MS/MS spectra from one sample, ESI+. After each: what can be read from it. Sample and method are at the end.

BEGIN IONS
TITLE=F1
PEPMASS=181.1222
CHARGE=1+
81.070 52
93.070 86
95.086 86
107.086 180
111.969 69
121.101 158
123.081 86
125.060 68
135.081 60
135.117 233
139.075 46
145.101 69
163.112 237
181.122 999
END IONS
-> [M+H]+ of C11H16O2, probably Dihydroactinidiolide, CC1(C)CCCC2(C)OC(=O)C=C12. Elutes at 7.9 min.
Peaks:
181.122 C11H17O2+ (precursor)
163.112 C11H15O+
145.101 C11H13+
139.075 C8H11O2+
135.117 C10H15+
135.081 C9H11O+
125.060 C7H9O2+
123.081 C8H11O+
121.101 C9H13+
107.086 C8H11+
95.086 C7H11+
93.070 C7H9+
81.070 C6H9+
Possible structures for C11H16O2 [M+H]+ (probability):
Dihydroactinidiolide, CC1(C)CCCC2(C)OC(=O)C=C12 (0.81)
something else (0.19)

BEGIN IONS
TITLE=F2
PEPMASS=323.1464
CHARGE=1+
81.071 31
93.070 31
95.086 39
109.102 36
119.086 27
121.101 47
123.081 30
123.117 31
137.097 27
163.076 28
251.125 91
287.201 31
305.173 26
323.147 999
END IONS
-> Ion formula probably C15H24NaO6+. Elutes at 9.2 min.
Peaks:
323.147 C15H24NaO6+ (precursor)
251.125 C12H20NaO4+
163.076 C10H11O2+
137.097 C9H13O+
123.117 C9H15+
123.081 C8H11O+
121.101 C9H13+
119.086 C9H11+
109.102 C8H13+
95.086 C7H11+
93.070 C7H9+
81.071 C6H9+

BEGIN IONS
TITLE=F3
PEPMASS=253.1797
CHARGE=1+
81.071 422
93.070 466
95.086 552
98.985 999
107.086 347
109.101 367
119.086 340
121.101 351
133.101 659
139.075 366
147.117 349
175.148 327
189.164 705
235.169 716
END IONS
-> Ion formula C15H25O3+; adduct and structure open. Elutes at 9.3 min.
Peaks:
235.169 C15H23O2+
189.164 C14H21+
175.148 C13H19+
147.117 C11H15+
139.075 C8H11O2+
133.101 C10H13+
121.101 C9H13+
119.086 C9H11+
109.101 C8H13+
107.086 C8H11+
95.086 C7H11+
93.070 C7H9+
81.071 C6H9+

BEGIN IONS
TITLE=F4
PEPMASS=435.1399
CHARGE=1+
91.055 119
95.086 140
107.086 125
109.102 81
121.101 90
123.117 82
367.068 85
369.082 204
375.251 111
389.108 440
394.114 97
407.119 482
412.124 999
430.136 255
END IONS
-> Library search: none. Formula: undetermined. Small ions: 123.117 C9H15+, 121.101 C9H13+, 109.102 C8H13+, 107.086 C8H11+, 95.086 C7H11+, 91.055 C7H7+. Elutes at 9.7 min.

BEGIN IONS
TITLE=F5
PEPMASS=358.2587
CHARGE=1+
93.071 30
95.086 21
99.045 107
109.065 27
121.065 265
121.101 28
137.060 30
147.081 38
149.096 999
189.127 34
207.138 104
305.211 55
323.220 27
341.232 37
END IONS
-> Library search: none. Ranked ion formulas (unconfirmed): C19H36NO5+ (score 0.89, explains 71%). Assuming C19H36NO5+: fragment formulas: 149.096 C10H13O+, 121.065 C8H9O+, 99.045 C5H7O2+. Elutes at 9.7 min.

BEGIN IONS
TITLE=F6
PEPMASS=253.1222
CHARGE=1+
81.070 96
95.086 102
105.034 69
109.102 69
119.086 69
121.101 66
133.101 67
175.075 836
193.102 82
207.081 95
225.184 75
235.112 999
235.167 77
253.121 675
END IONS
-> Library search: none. Ranked ion formulas (unconfirmed): C17H17O2+ (score 0.97, explains 73%). If right, neutral C17H16O2, [M+H]+. Assuming C17H17O2+: assigned ions: 235.112 C17H15O+, 207.081 C15H11O+, 193.102 C15H13+, 175.075 C11H11O2+, 133.101 C10H13+, 121.101 C9H13+, 119.086 C9H11+, 105.034 C7H5O+, 95.086 C7H11+, 81.070 C6H9+. Neutral losses: H2O to 235.112, C6H6 to 175.075. Elutes at 9.7 min.

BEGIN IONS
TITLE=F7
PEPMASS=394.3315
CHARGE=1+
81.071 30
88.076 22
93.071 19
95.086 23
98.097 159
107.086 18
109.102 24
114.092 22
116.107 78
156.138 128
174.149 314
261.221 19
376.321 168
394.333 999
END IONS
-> Likely formula C24H43NO3 ([M+H]+, ion C24H44NO3+). Elutes at 9.9 min.
Peaks:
394.333 C24H44NO3+ (precursor)
261.221 C18H29O+
174.149 C9H20NO2+
156.138 C9H18NO+
116.107 C6H14NO+
114.092 C6H12NO+
109.102 C8H13+
107.086 C8H11+
98.097 C6H12N+
95.086 C7H11+
93.071 C7H9+
88.076 C4H10NO+
81.071 C6H9+

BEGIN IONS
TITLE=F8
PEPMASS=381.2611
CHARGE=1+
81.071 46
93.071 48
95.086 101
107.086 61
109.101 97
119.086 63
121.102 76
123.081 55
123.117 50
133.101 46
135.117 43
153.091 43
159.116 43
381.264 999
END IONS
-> Likely formula C20H38O5 ([M+Na]+, ion C20H38NaO5+). This ion alone may not settle the call. Elutes at 10.0 min.
Peaks:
381.264 C20H38NaO5+ (precursor)
159.116 C12H15+
153.091 C9H13O2+
135.117 C10H15+
133.101 C10H13+
123.117 C9H15+
123.081 C8H11O+
121.102 C9H13+
119.086 C9H11+
109.101 C8H13+
107.086 C8H11+
95.086 C7H11+
93.071 C7H9+
81.071 C6H9+

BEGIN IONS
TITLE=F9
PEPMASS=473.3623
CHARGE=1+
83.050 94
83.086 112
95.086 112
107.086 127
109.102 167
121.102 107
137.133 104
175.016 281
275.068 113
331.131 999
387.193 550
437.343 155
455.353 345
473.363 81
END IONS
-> Ion formula C30H49O4+; adduct and structure open. Some main peaks are unassigned, so the spectrum may be mixed. Elutes at 10.0 min.

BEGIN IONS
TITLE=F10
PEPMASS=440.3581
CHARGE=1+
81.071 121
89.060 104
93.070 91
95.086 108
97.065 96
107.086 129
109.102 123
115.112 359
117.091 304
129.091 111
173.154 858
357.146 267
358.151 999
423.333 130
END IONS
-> Likely formula C22H46O7 ([M+NH4]+, ion C22H50NO7+). Elutes at 10.0 min.
Peaks:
423.333 C22H47O7+
173.154 C10H21O2+
129.091 C7H13O2+
117.091 C6H13O2+
115.112 C7H15O+
109.102 C8H13+
107.086 C8H11+
97.065 C6H9O+
95.086 C7H11+
93.070 C7H9+
89.060 C4H9O2+
81.071 C6H9+
Possible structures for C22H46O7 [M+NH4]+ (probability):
CCCCOCC(C)OCC(C)OCC(C)OCC(C)OCC(C)OCC(C)O (0.23)
CCCCOC(C)COC(C)COC(C)COC(C)COC(C)COC(C)CO (0.07)
something else (0.70)

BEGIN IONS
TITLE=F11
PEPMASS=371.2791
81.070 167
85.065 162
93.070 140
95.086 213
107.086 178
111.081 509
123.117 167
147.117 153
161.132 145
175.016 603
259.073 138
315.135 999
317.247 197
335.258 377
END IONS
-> Ion formula probably C21H39O5+. Elutes at 10.1 min.
Peaks:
161.132 C12H17+
147.117 C11H15+
123.117 C9H15+
111.081 C7H11O+
107.086 C8H11+
95.086 C7H11+
93.070 C7H9+
85.065 C5H9O+
81.070 C6H9+

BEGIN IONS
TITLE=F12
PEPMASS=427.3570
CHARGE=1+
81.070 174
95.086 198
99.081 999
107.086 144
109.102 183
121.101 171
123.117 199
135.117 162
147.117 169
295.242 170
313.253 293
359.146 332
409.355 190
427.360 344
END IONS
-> Ion formula probably C29H47O2+. Elutes at 10.1 min.
Peaks:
427.360 C29H47O2+ (precursor)
147.117 C11H15+
135.117 C10H15+
123.117 C9H15+
121.101 C9H13+
109.102 C8H13+
107.086 C8H11+
99.081 C6H11O+
95.086 C7H11+
81.070 C6H9+
Possible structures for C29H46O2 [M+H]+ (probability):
C=C(C(=O)CC(C)C1CCC2C3=CCC4C(C)C(O)CCC4(C)C3CCC21C)C(C)C (0.17)
C=CC(O)(C=CC(C)C1CCC2C3CC=C4CC(O)CCC4(C)C3CCC12C)C(C)C (0.05)
CC(C)=CC(=O)CC(C)C1CCC2C3CC=C4C(C)(C)C(O)CCC4(C)C3CCC12C (0.04)
something else (0.74)

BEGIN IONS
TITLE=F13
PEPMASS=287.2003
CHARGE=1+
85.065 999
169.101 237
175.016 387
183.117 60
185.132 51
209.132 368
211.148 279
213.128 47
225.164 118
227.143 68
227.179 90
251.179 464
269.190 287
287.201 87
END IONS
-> Likely formula C19H26O2 ([M+H]+, ion C19H27O2+). Elutes at 10.2 min.
Peaks:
287.201 C19H27O2+ (precursor)
269.190 C19H25O+
251.179 C19H23+
227.179 C17H23+
227.143 C16H19O+
225.164 C17H21+
213.128 C15H17O+
211.148 C16H19+
209.132 C16H17+
185.132 C14H17+
183.117 C14H15+
169.101 C13H13+
85.065 C5H9O+
Possible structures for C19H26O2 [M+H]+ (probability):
CC12CCC3C(=CC=C4CC(O)CCC43C)C1CCC2=O (0.07)
19-Nor-4-hydroxyabieta-8,11,13-trien-7-one, CC(C)c1ccc2c(c1)C(=O)CC1C(C)(O)CCCC21C (0.04)
something else (0.89)

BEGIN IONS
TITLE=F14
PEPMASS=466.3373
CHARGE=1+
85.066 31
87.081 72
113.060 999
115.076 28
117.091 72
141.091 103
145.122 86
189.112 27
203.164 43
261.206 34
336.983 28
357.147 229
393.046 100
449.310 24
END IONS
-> Likely formula C23H44O8 ([M+NH4]+, ion C23H48NO8+). Elutes at 10.2 min.
Peaks:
203.164 C11H23O3+
145.122 C8H17O2+
141.091 C8H13O2+
117.091 C6H13O2+
113.060 C6H9O2+
87.081 C5H11O+

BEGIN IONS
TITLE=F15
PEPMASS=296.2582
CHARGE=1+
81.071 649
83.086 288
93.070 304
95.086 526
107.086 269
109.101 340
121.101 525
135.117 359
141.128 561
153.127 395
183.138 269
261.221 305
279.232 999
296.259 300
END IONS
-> Ion formula C18H34NO2+; adduct and structure open. Elutes at 10.3 min.
Peaks:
296.259 C18H34NO2+ (precursor)
261.221 C18H29O+
183.138 C11H19O2+
153.127 C10H17O+
141.128 C9H17O+
135.117 C10H15+
121.101 C9H13+
109.101 C8H13+
107.086 C8H11+
95.086 C7H11+
93.070 C7H9+
83.086 C6H11+
81.071 C6H9+

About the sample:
Source given for the study: Lingulodinium
Acquired on: Q Exactive
Preparation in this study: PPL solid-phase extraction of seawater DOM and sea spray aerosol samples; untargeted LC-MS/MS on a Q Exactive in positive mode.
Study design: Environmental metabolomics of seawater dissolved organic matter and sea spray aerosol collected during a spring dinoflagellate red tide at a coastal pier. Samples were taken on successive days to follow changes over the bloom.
Method: positive mode
Setting: coastal pier, red tide bloom
Material: sea spray aerosol (PPL extracted)
Title: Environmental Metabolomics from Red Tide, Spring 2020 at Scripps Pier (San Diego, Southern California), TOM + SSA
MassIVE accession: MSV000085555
